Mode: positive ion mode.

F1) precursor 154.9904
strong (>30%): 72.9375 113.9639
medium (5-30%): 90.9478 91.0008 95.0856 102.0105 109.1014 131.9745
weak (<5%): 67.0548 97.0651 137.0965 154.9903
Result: Reads as inorganic or metal-containing ion. (p = 0.80). It comes off at 10.1 min.

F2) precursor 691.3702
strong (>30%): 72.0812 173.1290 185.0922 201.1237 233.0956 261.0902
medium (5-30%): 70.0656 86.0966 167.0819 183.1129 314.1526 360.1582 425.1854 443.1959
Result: Low-mass fragments fit 173.1290 C8H17N2O2+, 167.0819 C8H11N2O2+, 86.0966 C5H12N+, 72.0812 C4H10N+, 70.0656 C4H8N+. Often a marker: 70.0656 (proline immonium); isomers are possible. Formula: undetermined. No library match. It comes off at 5.2 min.

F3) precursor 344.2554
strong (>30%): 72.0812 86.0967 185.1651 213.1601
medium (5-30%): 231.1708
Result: Tentatively Val-Leu-Ile, CCC(C)C(NC(=O)C(CC(C)C)NC(=O)C(N)C(C)C)C(=O)O or a related isomer (C17H33N3O4, [M+H]+). (p = 0.52). It comes off at 4.4 min.
Possible structures for C17H33N3O4 [M+H]+ (probability): Val-Ile-Ile, CCC(C)C(NC(=O)C(NC(=O)C(N)C(C)C)C(C)CC)C(=O)O (0.06); Val-Ile-Leu, CCC(C)C(NC(=O)C(N)C(C)C)C(=O)NC(CC(C)C)C(=O)O (0.04); Val-Leu-Ile, CCC(C)C(NC(=O)C(CC(C)C)NC(=O)C(N)C(C)C)C(=O)O (0.03); not listed (0.87)
Peak formulas, by exact mass: 231.1708 C11H23N2O3+; 213.1601 C11H21N2O2+; 185.1651 C10H21N2O+; 86.0967 C5H12N+; 72.0812 C4H10N+

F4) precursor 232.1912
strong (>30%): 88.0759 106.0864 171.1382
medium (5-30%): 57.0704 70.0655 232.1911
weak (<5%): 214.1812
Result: [M+H]+ of C12H25NO3, probably N,N-bis(2-hydroxyethyl)octanamide, CCCCCCCC(=O)N(CCO)CCO. (p = 0.78). It comes off at 6.9 min.
Possible structures for C12H25NO3 [M+H]+ (probability): N,N-bis(2-hydroxyethyl)octanamide, CCCCCCCC(=O)N(CCO)CCO (0.78); not listed (0.22)
Peak formulas, by exact mass: 232.1911 C12H26NO3+ (precursor); 214.1812 C12H24NO2+ (loss of H2O); 171.1382 C10H19O2+ (loss of C2H7NO); 106.0864 C4H12NO2+ (piece *N(CCO)CCO); 88.0759 C4H10NO+; 70.0655 C4H8N+; 57.0704 C4H9+ (piece *CCCC)

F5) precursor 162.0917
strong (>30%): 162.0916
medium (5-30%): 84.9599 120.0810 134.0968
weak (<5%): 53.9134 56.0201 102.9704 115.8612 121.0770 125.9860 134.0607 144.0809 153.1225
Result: Tentative composition C10H12NO+. It comes off at 4.3 min.

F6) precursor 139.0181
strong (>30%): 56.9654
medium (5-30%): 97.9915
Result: Reads as calcium adduct ion (CaC4H7N2O+). A better scan would help confirm this. (p = 0.90). It comes off at 9.3 min.

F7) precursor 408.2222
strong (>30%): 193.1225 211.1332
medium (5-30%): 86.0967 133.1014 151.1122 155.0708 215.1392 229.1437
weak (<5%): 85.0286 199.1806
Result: Tentative composition C18H34NO9+. A better scan would help confirm this. (p = 0.60). It comes off at 4.3 min.
Peak formulas, by exact mass: 229.1437 C12H21O4+; 211.1332 C12H19O3+; 193.1225 C12H17O2+; 155.0708 C8H11O3+; 151.1122 C10H15O+; 133.1014 C10H13+; 85.0286 C4H5O2+

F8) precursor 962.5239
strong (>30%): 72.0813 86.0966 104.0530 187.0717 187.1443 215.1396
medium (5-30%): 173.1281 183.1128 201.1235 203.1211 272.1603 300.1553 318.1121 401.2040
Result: C42H76N9O14S+; most likely C42H75N9O14S as [M+H]+. No structure assigned. (p = 0.70). It comes off at 6.1 min.
Peak formulas, by exact mass: 300.1553 C13H22N3O5+; 272.1603 C12H22N3O4+; 215.1396 C10H19N2O3+; 203.1211 C9H19N2OS+; 201.1235 C9H17N2O3+; 187.1443 C9H19N2O2+; 187.0717 C7H11N2O4+; 183.1128 C9H15N2O2+; 173.1281 C8H17N2O2+; 104.0530 C4H10NS+; 86.0966 C5H12N+; 72.0813 C4H10N+

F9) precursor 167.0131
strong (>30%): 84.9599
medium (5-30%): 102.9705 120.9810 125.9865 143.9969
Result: Reads as inorganic or metal-containing ion. (p = 0.80). It comes off at 9.2 min.

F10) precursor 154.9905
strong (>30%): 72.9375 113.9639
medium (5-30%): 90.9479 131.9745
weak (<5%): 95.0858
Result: Reads as inorganic or metal-containing ion. (p = 0.80). It comes off at 4.8 min.

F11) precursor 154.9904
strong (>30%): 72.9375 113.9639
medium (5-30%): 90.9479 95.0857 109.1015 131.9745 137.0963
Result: Reads as inorganic or metal-containing ion. (p = 0.80). It comes off at 7.6 min.

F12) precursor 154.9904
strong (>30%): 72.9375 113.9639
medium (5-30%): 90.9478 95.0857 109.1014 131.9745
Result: Reads as inorganic or metal-containing ion. (p = 0.80). It comes off at 8.5 min.

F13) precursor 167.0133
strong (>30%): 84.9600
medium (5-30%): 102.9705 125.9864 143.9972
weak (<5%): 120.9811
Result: Reads as inorganic or metal-containing ion. (p = 0.80). It comes off at 6.5 min.

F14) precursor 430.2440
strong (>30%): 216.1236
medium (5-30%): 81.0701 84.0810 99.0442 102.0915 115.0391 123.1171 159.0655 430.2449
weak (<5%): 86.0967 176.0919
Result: [M+H]+ of C21H35NO8, probably COC(=O)CCC(=O)OCCN1C(C)(C)CC(OC(=O)CCC(=O)OC)CC1(C)C. (p = 0.77). It comes off at 4.6 min.
Possible structures for C21H35NO8 [M+H]+ (probability): COC(=O)CCC(=O)OCCN1C(C)(C)CC(OC(=O)CCC(=O)OC)CC1(C)C (0.77); not listed (0.23)
Peak formulas, by exact mass: 430.2449 C21H36NO8+ (precursor); 216.1236 C10H18NO4+; 176.0919 C7H14NO4+; 159.0655 C7H11O4+ (piece *CCOC(=O)CCC(=O)OC); 123.1171 C9H15+; 115.0391 C5H7O3+ (piece *C(=O)CCC(=O)OC); 102.0915 C5H12NO+; 99.0442 C5H7O2+; 86.0967 C5H12N+; 84.0810 C5H10N+ tetrahydropyridinium (piperidine type); 81.0701 C6H9+

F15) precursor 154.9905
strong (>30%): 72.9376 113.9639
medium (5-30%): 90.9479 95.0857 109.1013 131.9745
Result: Reads as inorganic or metal-containing ion. (p = 0.80). It comes off at 6.6 min.

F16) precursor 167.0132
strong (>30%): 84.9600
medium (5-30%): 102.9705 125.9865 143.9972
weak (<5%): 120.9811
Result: Reads as inorganic or metal-containing ion. (p = 0.80). It comes off at 5.1 min.

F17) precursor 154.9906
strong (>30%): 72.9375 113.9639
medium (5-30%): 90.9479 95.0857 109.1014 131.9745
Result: Reads as inorganic or metal-containing ion. (p = 0.80). It comes off at 7.1 min.

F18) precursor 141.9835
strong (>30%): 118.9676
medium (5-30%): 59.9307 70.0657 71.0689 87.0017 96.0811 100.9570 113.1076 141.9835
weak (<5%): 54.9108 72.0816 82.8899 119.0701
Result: Formula: undetermined. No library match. It comes off at 9.9 min.

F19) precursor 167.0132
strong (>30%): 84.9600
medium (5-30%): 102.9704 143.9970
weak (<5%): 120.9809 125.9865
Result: Reads as inorganic or metal-containing ion. (p = 0.80). It comes off at 5.8 min.

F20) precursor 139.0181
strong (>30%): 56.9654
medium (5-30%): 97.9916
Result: Reads as calcium adduct ion (CaC4H7N2O+). A better scan would help confirm this. (p = 0.90). It comes off at 7.6 min.

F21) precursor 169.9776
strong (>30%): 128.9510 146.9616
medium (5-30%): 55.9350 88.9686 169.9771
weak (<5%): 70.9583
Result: Reads as inorganic or metal-containing ion. (p = 0.80). It comes off at 9.7 min.

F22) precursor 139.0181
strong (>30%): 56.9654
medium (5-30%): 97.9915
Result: Reads as calcium adduct ion (CaC4H7N2O+). A better scan would help confirm this. (p = 0.90). It comes off at 10.0 min.

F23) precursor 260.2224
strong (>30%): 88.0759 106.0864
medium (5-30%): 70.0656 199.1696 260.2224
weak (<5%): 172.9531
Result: [M+H]+ of C14H29NO3, probably N,N-bis(2-hydroxyethyl)decanamide, CCCCCCCCCC(=O)N(CCO)CCO. (p = 0.77). It comes off at 8.8 min.
Possible structures for C14H29NO3 [M+H]+ (probability): N,N-bis(2-hydroxyethyl)decanamide, CCCCCCCCCC(=O)N(CCO)CCO (0.77); not listed (0.23)
Peak formulas, by exact mass: 260.2224 C14H30NO3+ (precursor); 199.1696 C12H23O2+ (loss of C2H7NO); 106.0864 C4H12NO2+ (piece *N(CCO)CCO); 88.0759 C4H10NO+; 70.0656 C4H8N+

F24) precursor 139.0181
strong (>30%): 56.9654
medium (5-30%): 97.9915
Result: Reads as calcium adduct ion (CaC4H7N2O+). A better scan would help confirm this. (p = 0.90). It comes off at 8.5 min.

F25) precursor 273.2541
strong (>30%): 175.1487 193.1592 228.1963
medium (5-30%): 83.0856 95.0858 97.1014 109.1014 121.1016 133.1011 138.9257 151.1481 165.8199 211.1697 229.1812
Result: Losses from the precursor: C2H7N to 228.1963. Low-mass fragments fit 151.1481 C11H19+, 109.1014 C8H13+, 97.1014 C7H13+, 95.0858 C7H11+, 83.0856 C6H11+. Candidate ion formulas, none certain: C15H33N2O2+, score 0.14. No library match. It comes off at 8.7 min.

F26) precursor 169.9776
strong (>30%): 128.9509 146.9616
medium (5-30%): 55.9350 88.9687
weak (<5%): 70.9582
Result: Reads as inorganic or metal-containing ion. (p = 0.80). It comes off at 6.9 min.

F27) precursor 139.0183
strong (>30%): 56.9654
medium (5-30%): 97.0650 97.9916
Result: Reads as calcium adduct ion (CaC4H7N2O+). A better scan would help confirm this. (p = 0.90). It comes off at 6.7 min.

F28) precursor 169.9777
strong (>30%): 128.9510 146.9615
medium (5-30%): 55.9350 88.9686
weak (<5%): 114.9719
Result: Reads as inorganic or metal-containing ion. (p = 0.80). It comes off at 8.3 min.

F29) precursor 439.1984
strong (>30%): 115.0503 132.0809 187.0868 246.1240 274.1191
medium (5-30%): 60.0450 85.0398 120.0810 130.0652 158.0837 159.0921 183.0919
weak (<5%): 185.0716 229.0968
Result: [M+H]+ of C23H26N4O5; probably NC(CO)C(=O)NC(Cc1c[nH]c2ccccc12)C(=O)NC(Cc1ccccc1)C(=O)O or a near isomer. (p = 0.73). It comes off at 5.4 min.
Possible structures for C23H26N4O5 [M+H]+ (probability): NC(CO)C(=O)NC(Cc1c[nH]c2ccccc12)C(=O)NC(Cc1ccccc1)C(=O)O (0.73); not listed (0.27)
Peak formulas, by exact mass: 274.1191 C14H16N3O3+; 246.1240 C13H16N3O2+; 229.0968 C13H13N2O2+; 187.0868 C11H11N2O+; 185.0716 C11H9N2O+; 183.0919 C12H11N2+; 159.0921 C10H11N2+; 132.0809 C9H10N+; 130.0652 C9H8N+; 120.0810 C8H10N+; 115.0503 C4H7N2O2+; 85.0398 C3H5N2O+; 60.0450 C2H6NO+

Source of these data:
Instrument: Q Exactive
Run details: material: Fries; method: reverse phase C18, positive ESI, Q Exactive; extract: methanol-water 1:1
Dataset: Burger ingredients common human diet
MassIVE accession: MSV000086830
